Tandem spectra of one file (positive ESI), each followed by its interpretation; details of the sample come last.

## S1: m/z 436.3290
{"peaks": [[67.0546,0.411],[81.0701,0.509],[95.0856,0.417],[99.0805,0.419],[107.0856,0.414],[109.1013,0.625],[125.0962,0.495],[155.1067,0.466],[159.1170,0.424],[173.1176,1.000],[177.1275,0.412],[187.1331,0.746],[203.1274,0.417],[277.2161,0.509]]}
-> C22H46NO7+; most likely C22H42O7 as [M+NH4]+. No structure assigned. Eluted at 4.3 min.
Peak assignments: m/z 203.1274 C10H19O4+ | m/z 187.1331 C10H19O3+ | m/z 177.1275 C12H17O+ | m/z 173.1176 C9H17O3+ | m/z 159.1170 C12H15+ | m/z 155.1067 C9H15O2+ | m/z 125.0962 C8H13O+ | m/z 109.1013 C8H13+ | m/z 107.0856 C8H11+ | m/z 99.0805 C6H11O+ | m/z 95.0856 C7H11+ | m/z 81.0701 C6H9+ | m/z 67.0546 C5H7+

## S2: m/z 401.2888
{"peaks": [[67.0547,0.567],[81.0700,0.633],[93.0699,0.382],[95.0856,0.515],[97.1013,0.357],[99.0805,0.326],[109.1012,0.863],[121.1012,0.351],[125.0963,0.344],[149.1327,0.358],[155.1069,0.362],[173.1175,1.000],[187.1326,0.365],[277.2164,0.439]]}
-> Best ion formula, uncertain: C22H41O6+. Eluted at 4.3 min.
Peak assignments: m/z 187.1326 C10H19O3+ | m/z 173.1175 C9H17O3+ | m/z 155.1069 C9H15O2+ | m/z 149.1327 C11H17+ | m/z 125.0963 C8H13O+ | m/z 109.1012 C8H13+ | m/z 99.0805 C6H11O+ | m/z 97.1013 C7H13+ | m/z 95.0856 C7H11+ | m/z 93.0699 C7H9+ | m/z 81.0700 C6H9+ | m/z 67.0547 C5H7+

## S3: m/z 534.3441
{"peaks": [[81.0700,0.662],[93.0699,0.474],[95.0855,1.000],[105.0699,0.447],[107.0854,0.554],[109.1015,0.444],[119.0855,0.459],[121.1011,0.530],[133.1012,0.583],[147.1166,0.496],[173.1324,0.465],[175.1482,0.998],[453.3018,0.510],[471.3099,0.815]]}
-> Best ion formula, uncertain: C30H48NO7+. Eluted at 4.4 min.
Peak assignments: m/z 471.3099 C29H43O5+ (loss of CH5NO2) | m/z 453.3018 C29H41O4+ (loss of CH7NO3) | m/z 175.1482 C13H19+ | m/z 173.1324 C13H17+ | m/z 147.1166 C11H15+ | m/z 119.0855 C9H11+ | m/z 109.1015 C8H13+ | m/z 107.0854 C8H11+ | m/z 105.0699 C8H9+ | m/z 95.0855 C7H11+ | m/z 93.0699 C7H9+ | m/z 81.0700 C6H9+

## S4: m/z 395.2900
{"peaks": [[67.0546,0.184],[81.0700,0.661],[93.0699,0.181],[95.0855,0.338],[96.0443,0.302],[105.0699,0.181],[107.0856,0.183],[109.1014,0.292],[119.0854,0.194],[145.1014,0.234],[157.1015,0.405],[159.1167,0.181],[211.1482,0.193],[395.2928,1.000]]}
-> Small ions: 159.1167 C12H15+, 157.1015 C12H13+, 145.1014 C11H13+, 119.0854 C9H11+, 109.1014 C8H13+, 107.0856 C8H11+, 105.0699 C8H9+, 95.0855 C7H11+, 93.0699 C7H9+, 81.0700 C6H9+, 67.0546 C5H7+. Ranked ion formulas (unconfirmed): C22H39N2O4+ (92% of fragment height). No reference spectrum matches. Eluted at 4.3 min.

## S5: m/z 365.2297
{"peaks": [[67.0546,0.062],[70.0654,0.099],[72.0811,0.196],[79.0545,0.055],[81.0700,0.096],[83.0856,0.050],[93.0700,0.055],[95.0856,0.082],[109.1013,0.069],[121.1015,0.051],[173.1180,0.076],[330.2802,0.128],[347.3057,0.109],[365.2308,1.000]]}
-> Small ions: 109.1013 C8H13+, 95.0856 C7H11+, 93.0700 C7H9+, 83.0856 C6H11+, 81.0700 C6H9+, 79.0545 C6H7+, 72.0811 C4H10N+, 70.0654 C4H8N+, 67.0546 C5H7+. Often a marker: 70.0654 (proline immonium); isomers are possible. No confident formula. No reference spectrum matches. Eluted at 4.4 min.

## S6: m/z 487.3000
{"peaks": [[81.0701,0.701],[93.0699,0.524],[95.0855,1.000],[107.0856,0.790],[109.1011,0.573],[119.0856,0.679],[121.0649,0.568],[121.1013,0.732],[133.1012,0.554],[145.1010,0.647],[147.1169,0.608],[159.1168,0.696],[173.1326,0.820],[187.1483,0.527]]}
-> Small ions: 173.1326 C13H17+, 159.1168 C12H15+, 147.1169 C11H15+, 145.1010 C11H13+, 119.0856 C9H11+, 109.1011 C8H13+, 107.0856 C8H11+, 95.0855 C7H11+, 93.0699 C7H9+, 81.0701 C6H9+. Ranked ion formulas (unconfirmed): C24H43N2O8+ (100% of fragment height). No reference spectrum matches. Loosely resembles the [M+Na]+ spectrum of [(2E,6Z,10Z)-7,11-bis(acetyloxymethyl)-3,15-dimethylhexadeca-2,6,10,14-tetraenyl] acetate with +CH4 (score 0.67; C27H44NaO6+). Eluted at 4.3 min.

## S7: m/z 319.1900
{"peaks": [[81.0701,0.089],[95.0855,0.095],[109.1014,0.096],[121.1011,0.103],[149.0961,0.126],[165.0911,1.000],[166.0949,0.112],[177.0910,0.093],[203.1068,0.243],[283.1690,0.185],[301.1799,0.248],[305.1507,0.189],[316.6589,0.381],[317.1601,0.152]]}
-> C19H27O4+; most likely C19H26O4 as [M+H]+. No structure assigned. Eluted at 4.3 min.
Peak assignments: m/z 301.1799 C19H25O3+ (loss of H2O) | m/z 283.1690 C19H23O2+ (loss of 2 H2O) | m/z 203.1068 C13H15O2+ | m/z 177.0910 C11H13O2+ | m/z 165.0911 C10H13O2+ | m/z 149.0961 C10H13O+ | m/z 109.1014 C8H13+ | m/z 95.0855 C7H11+ | m/z 81.0701 C6H9+

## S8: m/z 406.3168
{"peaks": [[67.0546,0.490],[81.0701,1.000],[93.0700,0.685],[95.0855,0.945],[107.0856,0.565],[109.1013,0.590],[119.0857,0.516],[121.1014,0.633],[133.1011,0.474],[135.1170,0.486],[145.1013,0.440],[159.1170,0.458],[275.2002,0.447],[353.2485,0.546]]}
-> Best ion formula, uncertain: C21H44NO6+. Another ion of the same compound would help confirm this. Eluted at 4.3 min.
Peak assignments: m/z 275.2002 C18H27O2+ | m/z 159.1170 C12H15+ | m/z 145.1013 C11H13+ | m/z 135.1170 C10H15+ | m/z 119.0857 C9H11+ | m/z 109.1013 C8H13+ | m/z 107.0856 C8H11+ | m/z 95.0855 C7H11+ | m/z 93.0700 C7H9+ | m/z 81.0701 C6H9+ | m/z 67.0546 C5H7+

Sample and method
Sample origin: Mus musculus
MS platform: Q Exactive
Preparation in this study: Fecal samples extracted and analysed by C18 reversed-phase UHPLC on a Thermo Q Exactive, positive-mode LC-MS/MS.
Latitude and longitude as deposited: 42.06 N, 87.67 W
Method: C18 RP UHPLC, Q Exactive, positive mode
Material: feces
Medium: regular chow diet
Time: before sleep disruption
Treatment: control (no sleep disruption)
Strain: C57BL/6N
Project: ONR MouseStudy
